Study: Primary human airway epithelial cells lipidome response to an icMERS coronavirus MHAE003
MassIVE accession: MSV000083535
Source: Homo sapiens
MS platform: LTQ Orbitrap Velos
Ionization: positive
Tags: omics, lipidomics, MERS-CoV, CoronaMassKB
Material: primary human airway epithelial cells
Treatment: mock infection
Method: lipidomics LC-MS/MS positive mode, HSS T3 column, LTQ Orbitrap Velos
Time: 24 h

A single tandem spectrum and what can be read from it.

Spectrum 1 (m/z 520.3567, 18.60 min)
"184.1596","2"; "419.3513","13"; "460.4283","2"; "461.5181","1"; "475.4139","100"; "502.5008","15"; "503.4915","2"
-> Ion formula probably C30H51NO4P+. A better scan would help confirm this. Some main peaks are unassigned, so the spectrum may be mixed.
